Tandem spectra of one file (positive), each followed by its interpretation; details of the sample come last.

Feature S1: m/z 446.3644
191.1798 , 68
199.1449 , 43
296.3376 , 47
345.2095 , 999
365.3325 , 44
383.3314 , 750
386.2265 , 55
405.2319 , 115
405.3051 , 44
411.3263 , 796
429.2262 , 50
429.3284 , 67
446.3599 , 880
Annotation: Ion formula probably C28H48NO3+. A better scan would help confirm this. tR 2.4 min.
Chance of each structure for C28H44O3 [M+NH4]+: CC1CCC2(C(=O)O)CCC3C(=CCC4C3(C)CCC3C(C)(C)C(O)CCC34C)C2C1, p=0.17; CC1CCCC2(C(=O)O)CCC3C(=CCC4C3(C)CCC3C(C)(C)C(O)CCC34C)C12, p=0.07; none of these, p=0.76
Peak assignments: 446.3599: precursor; 411.3263: C28H43O2+ (loss of H2O + NH3); 383.3314: C27H43O+ (loss of CH5NO2); 191.1798: C14H23+

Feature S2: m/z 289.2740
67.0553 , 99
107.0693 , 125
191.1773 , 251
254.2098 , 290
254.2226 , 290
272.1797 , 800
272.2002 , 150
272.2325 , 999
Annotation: Ion formula C17H37O3+; adduct and structure open. A better scan would help confirm this. tR 2.3 min.

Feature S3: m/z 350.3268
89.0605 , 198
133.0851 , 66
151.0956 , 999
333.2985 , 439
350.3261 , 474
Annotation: [M+NH4]+ of C19H40O4; a weak lead is 2-[2-(2-tridecoxyethoxy)ethoxy]ethanol, CCCCCCCCCCCCCOCCOCCOCCO or something close to it. Likely class: Organooxygen compounds. tR 2.3 min.
Chance of each structure for C19H40O4 [M+NH4]+: 2-[2-(2-tridecoxyethoxy)ethoxy]ethanol, CCCCCCCCCCCCCOCCOCCOCCO, p=0.51; none of these, p=0.49
Peak assignments: 350.3261: precursor; 333.2985: C19H41O4+ (loss of NH3); 151.0956: C6H15O4+

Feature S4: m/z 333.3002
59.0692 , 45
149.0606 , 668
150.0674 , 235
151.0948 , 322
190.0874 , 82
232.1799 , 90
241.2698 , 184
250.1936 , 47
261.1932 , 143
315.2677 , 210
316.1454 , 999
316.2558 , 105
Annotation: Ion formula C19H41O4+; adduct and structure open. Another ion of the same compound would help confirm this. tR 2.3 min.

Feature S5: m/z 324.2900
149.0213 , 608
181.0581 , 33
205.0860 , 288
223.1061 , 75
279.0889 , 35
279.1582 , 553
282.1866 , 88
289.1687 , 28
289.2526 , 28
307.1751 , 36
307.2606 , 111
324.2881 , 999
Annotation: Ion formula probably C20H38NO2+. This spectrum alone may not be enough to confirm it. tR 2.4 min.

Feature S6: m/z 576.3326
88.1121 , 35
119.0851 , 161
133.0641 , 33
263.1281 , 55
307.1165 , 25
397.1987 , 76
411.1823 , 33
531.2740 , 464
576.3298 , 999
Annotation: Losses from the precursor: C2H7N to 531.2740. Small ions: 119.0851 C9H11+, 88.1121 C5H14N+. Candidate ion formulas, none certain: C35H46NO6+ (score 0.28, explains 88%). tR 2.1 min.

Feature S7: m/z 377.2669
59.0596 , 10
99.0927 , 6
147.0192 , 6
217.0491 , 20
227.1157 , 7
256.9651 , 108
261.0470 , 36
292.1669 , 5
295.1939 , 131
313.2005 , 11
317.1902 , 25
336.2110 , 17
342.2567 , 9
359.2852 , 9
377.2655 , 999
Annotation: Ion formula C21H38NaO4+; adduct and structure open. Another ion of the same compound would help confirm this. tR 2.4 min.

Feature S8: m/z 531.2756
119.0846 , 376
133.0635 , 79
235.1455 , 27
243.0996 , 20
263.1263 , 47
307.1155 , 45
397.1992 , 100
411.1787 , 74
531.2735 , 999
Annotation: Ion formula probably C33H39O6+. Another ion of the same compound would help confirm this. tR 2.2 min.
Peak assignments: 531.2735: precursor; 411.1787: C24H27O6+; 397.1992: C24H29O5+; 307.1155: C16H19O6+; 263.1263: C15H19O4+; 119.0846: C9H11+

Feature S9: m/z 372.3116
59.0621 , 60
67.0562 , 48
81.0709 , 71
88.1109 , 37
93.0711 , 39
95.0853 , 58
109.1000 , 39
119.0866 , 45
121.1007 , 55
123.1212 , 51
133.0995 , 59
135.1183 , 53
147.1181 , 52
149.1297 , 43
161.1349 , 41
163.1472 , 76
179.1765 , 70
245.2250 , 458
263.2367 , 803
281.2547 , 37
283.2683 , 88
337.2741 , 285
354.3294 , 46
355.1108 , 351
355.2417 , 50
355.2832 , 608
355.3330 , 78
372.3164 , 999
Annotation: Losses from the precursor: NH3 to 355.2832, H2O + NH3 to 337.2741. Candidate ion formulas, none certain: C21H42NO4+ (score 0.94, explains 51%). Assuming C21H42NO4+: fragments: 355.2832 C21H39O4+, 337.2741 C21H37O3+, 263.2367 C18H31O+, 245.2250 C18H29+, 163.1472 C12H19+, 121.1007 C9H13+, 95.0853 C7H11+. tR 2.4 min.

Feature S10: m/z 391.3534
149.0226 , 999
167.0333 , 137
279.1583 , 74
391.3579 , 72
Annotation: Ion formula C21H47N2O4+; adduct and structure open. Another ion of the same compound would help confirm this. tR 2.3 min.

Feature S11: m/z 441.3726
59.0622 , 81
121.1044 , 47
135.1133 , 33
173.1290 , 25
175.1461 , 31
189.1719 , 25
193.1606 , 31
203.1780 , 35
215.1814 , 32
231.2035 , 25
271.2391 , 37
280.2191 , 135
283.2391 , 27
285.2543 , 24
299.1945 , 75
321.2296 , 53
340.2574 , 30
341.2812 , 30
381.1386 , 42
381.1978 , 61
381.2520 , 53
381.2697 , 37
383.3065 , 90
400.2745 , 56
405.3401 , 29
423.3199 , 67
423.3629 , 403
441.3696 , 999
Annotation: Ion formula C30H49O2+; adduct and structure open. tR 2.3 min.

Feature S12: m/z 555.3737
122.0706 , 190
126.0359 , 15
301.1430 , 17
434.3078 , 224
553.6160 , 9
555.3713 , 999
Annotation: Ion formula probably C32H51N4O2S+. Likely class: Diazines. tR 2.1 min.
Chance of each structure for C32H51N4O2S [M]+: CCCCCC=CCC=CCCCCCCCCCC(=O)OCCc1sc[n+](Cc2cnc(C)nc2N)c1C (in silico), p=0.11; CCCCCC=CCC=CCCCCCCCCCC(=O)Nc1nc(C)ncc1C[n+]1csc(CCO)c1C (in silico), p=0.04; none of these, p=0.85
Peak assignments: 555.3713: precursor; 434.3078: C26H44NO2S+; 301.1430: C19H17N4+; 122.0706: C6H8N3+

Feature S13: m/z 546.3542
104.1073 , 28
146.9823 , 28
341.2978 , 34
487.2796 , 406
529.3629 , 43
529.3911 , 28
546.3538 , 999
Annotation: Tentatively the lipid LPC 18:0 (C26H54NO7P, [M+Na]+). tR 2.4 min.
Peak assignments: 546.3538: precursor; 487.2796: C23H45NaO7P+ (loss of C3H9N); 146.9823: C2H5NaO4P+; 104.1073: C5H14NO+

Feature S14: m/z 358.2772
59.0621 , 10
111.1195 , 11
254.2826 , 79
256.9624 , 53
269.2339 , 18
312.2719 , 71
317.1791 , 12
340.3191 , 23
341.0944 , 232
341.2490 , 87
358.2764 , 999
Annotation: Ion formula probably C20H40NO2S+. tR 2.3 min.

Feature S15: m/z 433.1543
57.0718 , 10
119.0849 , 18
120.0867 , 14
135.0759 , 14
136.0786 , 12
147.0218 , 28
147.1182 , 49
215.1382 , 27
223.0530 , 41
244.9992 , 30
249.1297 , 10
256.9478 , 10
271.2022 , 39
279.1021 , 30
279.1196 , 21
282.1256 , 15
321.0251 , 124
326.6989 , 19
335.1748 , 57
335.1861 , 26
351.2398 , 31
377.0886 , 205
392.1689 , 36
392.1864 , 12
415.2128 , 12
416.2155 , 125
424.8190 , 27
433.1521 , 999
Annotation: Losses from the precursor: C4H8 to 377.0886, H3PO4 to 335.1748. Small ions: 119.0849 C9H11+. tR 2.2 min.

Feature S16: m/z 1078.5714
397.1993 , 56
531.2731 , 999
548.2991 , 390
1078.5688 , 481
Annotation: Ion formula probably C66H80NO12+. Another ion of the same compound would help confirm this. Much of the strong signal is not assigned to this ion. tR 2.2 min.

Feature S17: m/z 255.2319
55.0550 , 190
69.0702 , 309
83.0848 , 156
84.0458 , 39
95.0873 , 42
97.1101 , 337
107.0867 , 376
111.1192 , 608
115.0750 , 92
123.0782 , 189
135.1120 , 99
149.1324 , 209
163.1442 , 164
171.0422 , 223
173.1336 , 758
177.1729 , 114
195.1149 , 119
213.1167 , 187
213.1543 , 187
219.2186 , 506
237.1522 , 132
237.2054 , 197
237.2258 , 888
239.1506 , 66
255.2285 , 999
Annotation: Small ions: 83.0848 C6H11+, 69.0702 C5H9+, 55.0550 C4H7+. tR 2.2 min.

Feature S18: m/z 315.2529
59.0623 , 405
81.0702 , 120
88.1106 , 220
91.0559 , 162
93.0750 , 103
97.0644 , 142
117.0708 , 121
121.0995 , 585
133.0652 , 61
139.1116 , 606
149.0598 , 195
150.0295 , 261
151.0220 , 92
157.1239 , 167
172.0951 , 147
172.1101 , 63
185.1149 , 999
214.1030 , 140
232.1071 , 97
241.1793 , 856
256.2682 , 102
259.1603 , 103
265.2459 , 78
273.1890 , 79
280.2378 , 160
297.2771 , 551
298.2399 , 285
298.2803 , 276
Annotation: Ion formula C18H35O4+; adduct and structure open. tR 2.4 min.

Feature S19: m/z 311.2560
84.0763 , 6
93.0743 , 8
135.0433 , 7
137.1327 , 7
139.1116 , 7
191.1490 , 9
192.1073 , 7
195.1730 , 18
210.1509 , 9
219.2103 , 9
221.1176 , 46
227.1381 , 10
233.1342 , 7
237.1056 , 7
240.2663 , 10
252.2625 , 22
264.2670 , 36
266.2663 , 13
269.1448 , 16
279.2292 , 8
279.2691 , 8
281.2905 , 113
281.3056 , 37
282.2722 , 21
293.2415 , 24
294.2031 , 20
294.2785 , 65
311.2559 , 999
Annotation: Ion formula C17H36NaO3+; adduct and structure open. Another ion of the same compound would help confirm this. tR 2.3 min.

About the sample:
Sample origin: Homo sapiens
This injection: method: positive mode QTOF lipidomics; medium: delipidated serum DMEM; genotype: non-targeting shRNA control; time: 24 h; treatment: oleic acid 200 uM; material: cultured hepatoma cells; strain: HuH-7 Lok
Study: Metabolomics Workbench ST000678 - GNPS - Functional genomics study on Non Alcoholic fatty liver disease (NAFLD)
Tags: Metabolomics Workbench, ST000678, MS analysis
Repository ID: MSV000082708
